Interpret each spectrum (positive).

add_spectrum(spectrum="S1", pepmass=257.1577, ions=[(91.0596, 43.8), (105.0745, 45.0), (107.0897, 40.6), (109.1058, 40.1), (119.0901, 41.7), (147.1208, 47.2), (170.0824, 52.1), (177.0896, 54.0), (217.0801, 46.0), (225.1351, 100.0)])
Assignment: No formula scored well. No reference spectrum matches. RT = 6.2 min

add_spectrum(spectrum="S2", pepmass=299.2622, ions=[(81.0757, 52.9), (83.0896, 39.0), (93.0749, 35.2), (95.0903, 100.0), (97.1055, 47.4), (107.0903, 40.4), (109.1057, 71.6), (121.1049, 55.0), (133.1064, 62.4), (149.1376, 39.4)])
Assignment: Ion formula probably C18H35O3+. This scan alone may not settle the call. Much of the strong signal is not assigned to this ion. RT = 6.8 min

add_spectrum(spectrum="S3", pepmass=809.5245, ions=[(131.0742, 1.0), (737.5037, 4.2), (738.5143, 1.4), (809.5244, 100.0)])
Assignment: Ion C39H78NaO15+, likely [M+Na]+ of C39H78O15; structure open. Another ion of the same compound would help confirm this. RT = 6.6 min

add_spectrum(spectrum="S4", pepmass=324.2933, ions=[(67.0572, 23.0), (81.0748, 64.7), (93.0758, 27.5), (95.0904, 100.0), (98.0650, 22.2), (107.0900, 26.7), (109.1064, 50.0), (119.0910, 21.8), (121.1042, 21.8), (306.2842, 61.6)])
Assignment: Ion formula probably C20H38NO2+. This scan alone may not settle the call. Much of the strong signal is not assigned to this ion. RT = 7.3 min

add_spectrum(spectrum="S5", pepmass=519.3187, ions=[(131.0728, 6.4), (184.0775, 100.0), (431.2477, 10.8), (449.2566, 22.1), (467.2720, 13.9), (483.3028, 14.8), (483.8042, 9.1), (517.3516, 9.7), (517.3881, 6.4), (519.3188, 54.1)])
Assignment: Ion formula probably C25H48N2O7P+. Another ion of the same compound would help confirm this. RT = 6.4 min.
Peaks:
m/z 184.0775 C12H10NO+
m/z 431.2477 C24H36N2O3P+ (CH12O4 lost)
m/z 467.2720 C24H40N2O5P+ (CH8O2 lost)
m/z 483.3028 C25H44N2O5P+ (2 H2O lost)
m/z 519.3188 C25H48N2O7P+ (precursor)

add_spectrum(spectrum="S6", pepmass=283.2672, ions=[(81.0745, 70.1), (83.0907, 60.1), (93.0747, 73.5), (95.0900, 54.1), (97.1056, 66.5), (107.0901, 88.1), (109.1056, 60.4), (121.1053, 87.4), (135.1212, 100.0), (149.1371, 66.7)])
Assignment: No formula scored well. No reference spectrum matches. RT = 7.2 min

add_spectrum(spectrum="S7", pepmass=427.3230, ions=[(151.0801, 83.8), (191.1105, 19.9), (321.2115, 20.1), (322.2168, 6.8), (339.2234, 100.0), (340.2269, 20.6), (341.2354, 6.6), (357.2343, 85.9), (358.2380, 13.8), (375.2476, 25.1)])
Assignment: Ion formula probably C28H43O3+. Much of the strong signal is not assigned to this ion. RT = 7.3 min

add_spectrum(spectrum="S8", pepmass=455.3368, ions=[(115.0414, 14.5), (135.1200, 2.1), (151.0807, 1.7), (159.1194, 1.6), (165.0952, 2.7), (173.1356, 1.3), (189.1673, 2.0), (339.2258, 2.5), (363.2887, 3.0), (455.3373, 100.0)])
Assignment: The ion is C24H48NaO6+. This scan alone may not settle the call. RT = 7.3 min

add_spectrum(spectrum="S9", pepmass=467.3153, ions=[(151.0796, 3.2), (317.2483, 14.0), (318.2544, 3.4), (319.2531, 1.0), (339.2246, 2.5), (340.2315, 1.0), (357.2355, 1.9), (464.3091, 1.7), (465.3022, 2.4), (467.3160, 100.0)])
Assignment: Ion formula probably C28H44NaO4+. This scan alone may not settle the call. RT = 7.2 min

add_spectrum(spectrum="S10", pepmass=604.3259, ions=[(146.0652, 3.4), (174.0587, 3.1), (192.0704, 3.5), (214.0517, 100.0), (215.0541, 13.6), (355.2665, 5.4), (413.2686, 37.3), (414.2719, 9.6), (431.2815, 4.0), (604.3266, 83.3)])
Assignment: Ion formula probably C34H47NNaO7+. RT = 6.3 min.
Structure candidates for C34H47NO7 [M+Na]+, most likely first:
0.23 CC(CCC(=O)O)C1CCC2C3C(O)CC4CC(OC(=O)CC5C(=O)Nc6ccccc65)CCC4(C)C3CC(O)C12C (in silico)
0.77 something else
Peaks:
m/z 214.0517 C12H8NO3+
m/z 355.2665 C24H35O2+
m/z 604.3266 C34H47NNaO7+ (precursor)

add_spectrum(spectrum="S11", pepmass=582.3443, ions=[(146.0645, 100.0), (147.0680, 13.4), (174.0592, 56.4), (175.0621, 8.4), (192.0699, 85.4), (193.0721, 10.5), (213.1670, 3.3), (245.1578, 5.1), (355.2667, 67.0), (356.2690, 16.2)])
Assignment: The ion is C34H48NO7+. This scan alone may not settle the call. RT = 6.2 min

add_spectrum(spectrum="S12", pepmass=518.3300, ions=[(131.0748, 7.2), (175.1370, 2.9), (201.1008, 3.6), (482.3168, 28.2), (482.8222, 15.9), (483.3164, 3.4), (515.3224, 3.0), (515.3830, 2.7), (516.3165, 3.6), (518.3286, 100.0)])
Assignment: Ion formula probably C26H49NO7P+. This scan alone may not settle the call. RT = 7.0 min

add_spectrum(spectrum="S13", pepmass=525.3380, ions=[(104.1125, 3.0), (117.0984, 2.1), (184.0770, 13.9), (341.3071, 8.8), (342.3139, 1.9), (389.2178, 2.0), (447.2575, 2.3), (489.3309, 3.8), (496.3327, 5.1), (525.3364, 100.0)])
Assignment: Tentative formulas, best first: C28H49N2O5S+ 0.09. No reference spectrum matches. RT = 7.4 min

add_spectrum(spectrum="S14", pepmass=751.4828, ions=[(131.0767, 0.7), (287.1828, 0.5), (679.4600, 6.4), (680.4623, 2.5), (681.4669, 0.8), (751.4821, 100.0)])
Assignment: Ion formula probably C36H72NaO14+. Another ion of the same compound would help confirm this. RT = 6.3 min.
Peaks:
m/z 679.4600 C33H68NaO12+ (C3H4O2 lost)
m/z 751.4821 C36H72NaO14+ (precursor)

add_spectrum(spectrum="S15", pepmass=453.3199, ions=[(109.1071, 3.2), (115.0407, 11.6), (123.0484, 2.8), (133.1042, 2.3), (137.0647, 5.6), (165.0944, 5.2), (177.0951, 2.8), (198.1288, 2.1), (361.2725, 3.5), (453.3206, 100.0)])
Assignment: The ion is C24H46NaO6+. This scan alone may not settle the call. RT = 6.9 min

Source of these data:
Sample origin: Mus musculus
Mass spectrometer: impact
Preparation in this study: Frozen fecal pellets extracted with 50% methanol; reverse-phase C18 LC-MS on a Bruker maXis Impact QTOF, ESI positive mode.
Extract: 50% methanol
Infection phase: post
Method: LC-MS C18 positive ESI, maXis Impact
Time: day 7 post-infection
Material: feces
Latitude and longitude as deposited: 32.84 N, 117.26 W
Treatment: Trypanosoma cruzi infection (CL+Luc)
Health: Chagas disease (infected)
Repository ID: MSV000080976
